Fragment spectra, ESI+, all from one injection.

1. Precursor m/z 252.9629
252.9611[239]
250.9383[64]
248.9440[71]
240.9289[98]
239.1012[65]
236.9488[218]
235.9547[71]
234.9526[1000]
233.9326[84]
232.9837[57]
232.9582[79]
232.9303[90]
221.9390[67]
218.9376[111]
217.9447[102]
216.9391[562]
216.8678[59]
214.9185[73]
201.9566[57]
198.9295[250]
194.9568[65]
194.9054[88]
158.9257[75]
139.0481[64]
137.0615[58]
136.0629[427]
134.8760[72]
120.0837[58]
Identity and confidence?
Neutral losses: H2O to 234.9526, 3 H2O to 198.9295. tR 0.5 min.

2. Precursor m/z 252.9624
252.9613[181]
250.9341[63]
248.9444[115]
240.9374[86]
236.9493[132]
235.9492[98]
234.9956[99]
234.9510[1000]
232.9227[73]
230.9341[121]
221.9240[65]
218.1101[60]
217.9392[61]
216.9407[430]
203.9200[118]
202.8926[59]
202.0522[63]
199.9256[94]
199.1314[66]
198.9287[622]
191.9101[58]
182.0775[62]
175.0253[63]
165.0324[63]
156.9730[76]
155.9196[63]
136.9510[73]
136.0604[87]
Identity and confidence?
Reads as inorganic or metal-containing ion. This scan alone may not settle the call. Confidence 0.55. tR 0.6 min.

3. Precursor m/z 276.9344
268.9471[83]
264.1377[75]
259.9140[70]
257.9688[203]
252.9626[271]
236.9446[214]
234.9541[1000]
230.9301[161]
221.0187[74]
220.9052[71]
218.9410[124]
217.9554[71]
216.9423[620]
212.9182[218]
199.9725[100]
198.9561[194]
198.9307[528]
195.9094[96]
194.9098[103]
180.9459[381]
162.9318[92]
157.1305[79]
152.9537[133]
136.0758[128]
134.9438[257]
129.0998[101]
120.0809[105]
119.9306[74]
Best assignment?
Reads as inorganic or metal-containing ion. Confidence 0.80. tR 1.0 min.

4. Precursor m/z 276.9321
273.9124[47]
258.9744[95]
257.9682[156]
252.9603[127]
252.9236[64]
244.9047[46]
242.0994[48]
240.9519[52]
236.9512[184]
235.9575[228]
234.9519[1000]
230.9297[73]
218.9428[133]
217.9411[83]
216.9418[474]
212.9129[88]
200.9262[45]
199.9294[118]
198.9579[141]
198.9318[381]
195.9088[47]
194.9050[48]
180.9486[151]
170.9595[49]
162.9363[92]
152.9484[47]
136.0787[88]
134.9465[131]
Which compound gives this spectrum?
Reads as inorganic or metal-containing ion. Confidence 0.80. tR 1.0 min.

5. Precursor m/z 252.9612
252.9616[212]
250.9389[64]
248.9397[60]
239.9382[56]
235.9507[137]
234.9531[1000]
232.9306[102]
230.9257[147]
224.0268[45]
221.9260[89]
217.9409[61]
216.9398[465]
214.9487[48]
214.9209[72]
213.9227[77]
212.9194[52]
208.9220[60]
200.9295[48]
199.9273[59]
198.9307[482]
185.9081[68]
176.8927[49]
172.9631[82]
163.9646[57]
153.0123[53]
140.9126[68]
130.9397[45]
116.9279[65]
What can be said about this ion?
Reads as inorganic or metal-containing ion. This scan alone may not settle the call. Confidence 0.74. tR 1.0 min.

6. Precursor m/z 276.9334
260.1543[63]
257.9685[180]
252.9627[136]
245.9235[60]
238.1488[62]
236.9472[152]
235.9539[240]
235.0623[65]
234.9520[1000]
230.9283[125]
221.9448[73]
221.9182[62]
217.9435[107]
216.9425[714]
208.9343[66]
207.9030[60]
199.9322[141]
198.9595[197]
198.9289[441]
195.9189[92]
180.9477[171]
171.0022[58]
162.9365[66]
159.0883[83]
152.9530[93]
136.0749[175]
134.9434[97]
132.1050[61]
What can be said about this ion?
Reads as inorganic or metal-containing ion. Confidence 0.80. tR 1.1 min.

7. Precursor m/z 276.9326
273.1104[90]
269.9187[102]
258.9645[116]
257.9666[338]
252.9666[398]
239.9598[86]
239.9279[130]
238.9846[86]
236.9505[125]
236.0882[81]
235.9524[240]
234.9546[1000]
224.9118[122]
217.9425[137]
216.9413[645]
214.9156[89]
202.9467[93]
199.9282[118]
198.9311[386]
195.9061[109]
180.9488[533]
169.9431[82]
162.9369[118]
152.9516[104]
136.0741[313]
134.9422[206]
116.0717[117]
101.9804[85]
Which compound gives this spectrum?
Reads as inorganic or metal-containing ion. Confidence 0.80. tR 1.4 min.

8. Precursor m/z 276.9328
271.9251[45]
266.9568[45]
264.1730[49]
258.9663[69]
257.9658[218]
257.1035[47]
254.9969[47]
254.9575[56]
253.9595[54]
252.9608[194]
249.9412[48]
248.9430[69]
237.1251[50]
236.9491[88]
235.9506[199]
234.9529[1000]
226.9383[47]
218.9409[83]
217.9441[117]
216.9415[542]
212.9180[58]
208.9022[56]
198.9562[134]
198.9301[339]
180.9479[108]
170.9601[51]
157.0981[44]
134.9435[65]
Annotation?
Reads as inorganic or metal-containing ion. Confidence 0.80. tR 1.6 min.

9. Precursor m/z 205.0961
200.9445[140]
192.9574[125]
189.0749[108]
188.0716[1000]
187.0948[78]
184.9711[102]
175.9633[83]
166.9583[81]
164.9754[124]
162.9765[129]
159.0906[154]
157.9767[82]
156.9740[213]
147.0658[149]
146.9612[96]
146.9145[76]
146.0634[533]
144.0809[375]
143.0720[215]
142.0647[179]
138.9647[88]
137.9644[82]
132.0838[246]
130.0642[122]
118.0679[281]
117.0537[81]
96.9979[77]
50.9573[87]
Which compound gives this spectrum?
Ion formula C11H13N2O2+; adduct and structure open. Much of the strong signal is not assigned to this ion. tR 1.8 min.

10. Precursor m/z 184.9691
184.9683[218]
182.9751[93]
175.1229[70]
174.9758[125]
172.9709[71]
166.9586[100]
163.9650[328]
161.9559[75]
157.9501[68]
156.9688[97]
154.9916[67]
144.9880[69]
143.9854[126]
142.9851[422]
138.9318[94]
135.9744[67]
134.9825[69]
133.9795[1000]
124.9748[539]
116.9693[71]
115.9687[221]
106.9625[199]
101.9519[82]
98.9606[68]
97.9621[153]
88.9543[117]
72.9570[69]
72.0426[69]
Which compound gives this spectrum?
Reads as inorganic or metal-containing ion. Confidence 0.80. tR 2.6 min.

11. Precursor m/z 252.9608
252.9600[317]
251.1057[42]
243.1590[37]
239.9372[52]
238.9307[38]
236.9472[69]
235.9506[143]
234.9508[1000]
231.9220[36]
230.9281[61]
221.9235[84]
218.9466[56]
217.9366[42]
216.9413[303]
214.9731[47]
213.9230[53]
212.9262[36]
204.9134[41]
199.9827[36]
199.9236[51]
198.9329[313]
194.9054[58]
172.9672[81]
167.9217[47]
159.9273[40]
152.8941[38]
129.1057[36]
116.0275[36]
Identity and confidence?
Reads as inorganic or metal-containing ion. Confidence 0.80. tR 2.6 min.

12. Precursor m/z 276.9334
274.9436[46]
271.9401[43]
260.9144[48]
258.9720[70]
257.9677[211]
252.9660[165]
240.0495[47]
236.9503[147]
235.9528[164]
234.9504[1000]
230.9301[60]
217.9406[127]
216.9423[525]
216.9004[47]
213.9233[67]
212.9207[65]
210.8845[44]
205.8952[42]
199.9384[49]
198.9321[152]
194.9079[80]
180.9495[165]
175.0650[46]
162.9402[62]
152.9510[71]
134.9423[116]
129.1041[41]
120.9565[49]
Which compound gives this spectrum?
Reads as inorganic or metal-containing ion. Confidence 0.80. tR 2.7 min.

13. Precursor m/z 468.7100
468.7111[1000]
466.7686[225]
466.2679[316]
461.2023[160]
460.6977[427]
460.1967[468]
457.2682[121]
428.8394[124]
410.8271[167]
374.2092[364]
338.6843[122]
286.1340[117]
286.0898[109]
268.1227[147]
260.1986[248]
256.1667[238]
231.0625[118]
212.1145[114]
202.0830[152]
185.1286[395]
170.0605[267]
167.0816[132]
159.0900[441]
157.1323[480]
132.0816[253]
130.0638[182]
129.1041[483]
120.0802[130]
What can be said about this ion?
Not annotated. tR 3.5 min.

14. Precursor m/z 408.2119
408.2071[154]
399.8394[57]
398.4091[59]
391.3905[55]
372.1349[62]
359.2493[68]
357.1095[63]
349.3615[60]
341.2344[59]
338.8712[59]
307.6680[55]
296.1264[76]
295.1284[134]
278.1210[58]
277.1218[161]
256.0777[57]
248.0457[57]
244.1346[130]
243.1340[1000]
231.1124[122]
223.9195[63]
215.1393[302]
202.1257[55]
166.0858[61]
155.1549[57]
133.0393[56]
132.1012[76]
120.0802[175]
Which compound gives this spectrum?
Candidate ion formulas, none certain: C20H30N3O6+, score 0.11. tR 3.6 min.

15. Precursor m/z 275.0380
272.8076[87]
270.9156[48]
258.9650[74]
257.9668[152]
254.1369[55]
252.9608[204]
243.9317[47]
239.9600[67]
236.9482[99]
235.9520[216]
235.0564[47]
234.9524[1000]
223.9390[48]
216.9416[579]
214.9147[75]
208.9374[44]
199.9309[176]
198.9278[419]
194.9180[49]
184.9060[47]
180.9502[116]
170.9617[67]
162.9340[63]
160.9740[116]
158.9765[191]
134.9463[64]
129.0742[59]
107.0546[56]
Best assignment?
Reads as inorganic or metal-containing ion. Confidence 0.80. tR 4.7 min.

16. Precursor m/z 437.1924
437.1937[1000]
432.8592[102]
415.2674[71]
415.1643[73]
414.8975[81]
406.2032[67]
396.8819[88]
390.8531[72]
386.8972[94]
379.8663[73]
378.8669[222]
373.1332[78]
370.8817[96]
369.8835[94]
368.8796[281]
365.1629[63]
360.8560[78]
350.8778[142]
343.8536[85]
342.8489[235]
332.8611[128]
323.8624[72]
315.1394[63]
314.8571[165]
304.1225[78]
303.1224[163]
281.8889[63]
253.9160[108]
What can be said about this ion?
Best ion formula, uncertain: C24H30NaO6+. Another ion of the same compound would help confirm this. Much of the strong signal is not assigned to this ion. tR 5.9 min.

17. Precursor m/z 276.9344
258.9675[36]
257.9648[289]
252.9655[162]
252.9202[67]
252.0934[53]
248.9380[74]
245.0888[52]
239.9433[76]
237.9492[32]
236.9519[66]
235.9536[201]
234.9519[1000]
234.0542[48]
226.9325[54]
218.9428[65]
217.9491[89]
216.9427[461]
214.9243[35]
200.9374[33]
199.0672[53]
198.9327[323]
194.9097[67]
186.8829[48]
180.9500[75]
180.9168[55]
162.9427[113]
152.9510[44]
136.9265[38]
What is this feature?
Reads as inorganic or metal-containing ion. Confidence 0.80. tR 6.0 min.

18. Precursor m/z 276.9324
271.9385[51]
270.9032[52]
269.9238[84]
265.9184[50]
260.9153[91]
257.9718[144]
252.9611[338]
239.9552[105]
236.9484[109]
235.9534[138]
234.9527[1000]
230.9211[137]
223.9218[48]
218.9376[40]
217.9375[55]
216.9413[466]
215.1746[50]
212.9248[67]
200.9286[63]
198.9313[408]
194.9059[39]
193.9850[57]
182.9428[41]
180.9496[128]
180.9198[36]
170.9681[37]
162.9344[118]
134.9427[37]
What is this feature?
Reads as inorganic or metal-containing ion. Confidence 0.80. tR 6.2 min.

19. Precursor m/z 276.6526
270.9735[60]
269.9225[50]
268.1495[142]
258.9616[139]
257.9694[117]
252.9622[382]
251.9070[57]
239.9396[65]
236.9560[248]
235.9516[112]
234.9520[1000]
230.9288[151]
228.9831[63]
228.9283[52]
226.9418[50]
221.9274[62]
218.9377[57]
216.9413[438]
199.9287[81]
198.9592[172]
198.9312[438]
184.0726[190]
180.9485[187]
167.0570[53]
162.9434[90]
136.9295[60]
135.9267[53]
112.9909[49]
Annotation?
Reads as inorganic or metal-containing ion. Confidence 0.80. tR 6.6 min.

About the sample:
Instrument: maXis
Clinical group: chronic periodontitis
Method: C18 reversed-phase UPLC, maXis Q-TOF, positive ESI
Time: baseline (visit 1)
Data set: Periodontitis
